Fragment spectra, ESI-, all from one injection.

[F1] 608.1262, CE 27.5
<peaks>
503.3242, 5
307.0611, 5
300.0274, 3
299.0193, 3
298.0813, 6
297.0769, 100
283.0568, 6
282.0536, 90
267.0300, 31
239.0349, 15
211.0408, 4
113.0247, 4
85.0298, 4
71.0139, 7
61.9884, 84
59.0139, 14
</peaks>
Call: By mass alone: 71.0139 C3H3O2-, 59.0139 C2H3O2-.

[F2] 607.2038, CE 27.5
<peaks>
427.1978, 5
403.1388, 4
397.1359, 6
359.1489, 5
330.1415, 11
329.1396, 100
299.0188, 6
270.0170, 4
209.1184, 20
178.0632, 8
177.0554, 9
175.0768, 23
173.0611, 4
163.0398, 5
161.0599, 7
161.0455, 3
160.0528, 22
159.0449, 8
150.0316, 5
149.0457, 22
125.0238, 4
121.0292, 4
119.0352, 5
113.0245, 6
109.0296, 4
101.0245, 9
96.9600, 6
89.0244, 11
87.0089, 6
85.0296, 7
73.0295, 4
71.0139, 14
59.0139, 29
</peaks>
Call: C29H35O14-; most likely C29H36O14 as [M-H]-. No structure assigned. Confidence 0.81.
Chance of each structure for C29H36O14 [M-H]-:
- COc1cc(C2OCC(Cc3ccc(OC4OC(COC(=O)CC(=O)O)C(O)C(O)C4O)c(OC)c3)C2CO)ccc1O (in silico), p=0.07
- COc1cc(CC2COC(c3ccc(OC4OC(COC(=O)CC(=O)O)C(O)C(O)C4O)c(OC)c3)C2CO)ccc1O (in silico), p=0.04
- other, p=0.89
Peaks:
- 59.0139 = C2H3O2-
- 71.0139 = C3H3O2-
- 85.0296 = C4H5O2-
- 87.0089 = C3H3O3-
- 89.0244 = C3H5O3-
- 101.0245 = C4H5O3-
- 113.0245 = C5H5O3-
- 119.0352 = C4H7O4-
- 125.0238 = C6H5O3-
- 149.0457 = C5H9O5-
- 159.0449 = C10H7O2-
- 160.0528 = C10H8O2-•
- 163.0398 = C9H7O3-
- 175.0768 = C11H11O2-
- 177.0554 = C10H9O3-
- 209.1184 = C12H17O3-
- 329.1396 = C19H21O5-
- 397.1359 = C15H25O12-
- 427.1978 = C21H31O9-

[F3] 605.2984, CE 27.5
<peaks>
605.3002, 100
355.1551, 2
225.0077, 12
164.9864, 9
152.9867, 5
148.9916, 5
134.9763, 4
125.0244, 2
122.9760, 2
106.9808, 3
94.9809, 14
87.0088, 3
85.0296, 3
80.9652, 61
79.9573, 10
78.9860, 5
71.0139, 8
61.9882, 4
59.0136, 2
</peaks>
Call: By mass alone: 71.0139 C3H3O2-.

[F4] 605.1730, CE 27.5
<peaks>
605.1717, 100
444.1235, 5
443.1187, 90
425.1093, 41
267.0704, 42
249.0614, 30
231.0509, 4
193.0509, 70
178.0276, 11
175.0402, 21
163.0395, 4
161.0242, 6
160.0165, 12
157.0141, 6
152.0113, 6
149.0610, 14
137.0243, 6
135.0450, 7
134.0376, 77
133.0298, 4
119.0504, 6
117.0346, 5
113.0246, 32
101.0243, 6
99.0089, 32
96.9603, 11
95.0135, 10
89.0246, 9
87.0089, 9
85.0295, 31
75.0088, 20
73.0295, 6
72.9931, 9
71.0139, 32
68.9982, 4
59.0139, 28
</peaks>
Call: C25H33O17-; most likely C25H34O17 as [M-H]-. No structure assigned. Confidence 0.99.
Peaks:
- 59.0139 = C2H3O2-
- 68.9982 = C3HO2-
- 71.0139 = C3H3O2-
- 72.9931 = C2HO3-
- 73.0295 = C3H5O2-
- 75.0088 = C2H3O3-
- 85.0295 = C4H5O2-
- 87.0089 = C3H3O3-
- 89.0246 = C3H5O3-
- 95.0135 = C5H3O2-
- 99.0089 = C4H3O3-
- 101.0243 = C4H5O3-
- 113.0246 = C5H5O3-
- 117.0346 = C8H5O-
- 119.0504 = C8H7O-
- 133.0298 = C8H5O2-
- 134.0376 = C8H6O2-•
- 135.0450 = C8H7O2-
- 137.0243 = C7H5O3-
- 149.0610 = C9H9O2-
- 157.0141 = C6H5O5-
- 161.0242 = C9H5O3-
- 163.0395 = C9H7O3-
- 175.0402 = C10H7O3-
- 178.0276 = C9H6O4-•
- 193.0509 = C10H9O4-
- 231.0509 = C9H11O7-
- 249.0614 = C9H13O8-
- 425.1093 = C19H21O11-
- 605.1717 = precursor

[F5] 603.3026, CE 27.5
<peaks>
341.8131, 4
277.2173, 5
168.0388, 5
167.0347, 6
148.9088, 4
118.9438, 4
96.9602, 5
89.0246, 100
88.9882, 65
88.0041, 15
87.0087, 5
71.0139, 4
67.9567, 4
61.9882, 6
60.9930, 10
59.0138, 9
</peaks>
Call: By mass alone: 89.0246 C3H5O3-, 59.0138 C2H3O2-.

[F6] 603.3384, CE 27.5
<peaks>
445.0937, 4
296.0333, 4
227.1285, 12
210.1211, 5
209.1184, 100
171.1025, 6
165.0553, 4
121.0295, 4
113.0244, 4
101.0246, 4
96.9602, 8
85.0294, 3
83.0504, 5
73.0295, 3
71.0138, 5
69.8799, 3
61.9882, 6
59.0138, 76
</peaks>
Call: By mass alone: 171.1025 C9H15O3-, 83.0504 C5H7O-, 71.0138 C3H3O2-, 59.0138 C2H3O2-.

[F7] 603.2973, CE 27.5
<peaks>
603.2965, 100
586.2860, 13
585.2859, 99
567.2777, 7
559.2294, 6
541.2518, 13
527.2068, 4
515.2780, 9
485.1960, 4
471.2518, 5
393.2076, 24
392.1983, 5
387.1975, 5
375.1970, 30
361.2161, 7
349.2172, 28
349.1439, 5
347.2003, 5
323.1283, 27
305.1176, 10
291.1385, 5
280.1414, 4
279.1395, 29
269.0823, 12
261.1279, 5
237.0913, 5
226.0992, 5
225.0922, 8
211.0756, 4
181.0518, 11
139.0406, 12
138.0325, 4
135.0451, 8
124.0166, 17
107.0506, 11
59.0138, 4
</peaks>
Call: Tentative composition C36H43O8-. Confidence 0.61.
Peaks:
- 59.0138 = C2H3O2-
- 107.0506 = C7H7O-
- 124.0166 = C6H4O3-•
- 135.0451 = C8H7O2-
- 139.0406 = C7H7O3-
- 181.0518 = C9H9O4-
- 225.0922 = C15H13O2-
- 261.1279 = C19H17O-
- 269.0823 = C16H13O4-
- 279.1395 = C19H19O2-
- 291.1385 = C20H19O2-
- 349.2172 = C24H29O2-
- 375.1970 = C25H27O3-
- 387.1975 = C26H27O3-
- 393.2076 = C25H29O4-
- 567.2777 = C36H39O6-
- 585.2859 = C36H41O7-
- 603.2965 = precursor

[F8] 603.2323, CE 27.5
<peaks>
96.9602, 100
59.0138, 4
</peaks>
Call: Formula candidates: C37H35N2O4S- (100% of fragment height).

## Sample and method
Species named by the depositors: Amorpha fruticosa
Acquired on: Q Exactive
Title: Reference metabolome of Amorpha fruticosa, several tissues, redundant spectra removed
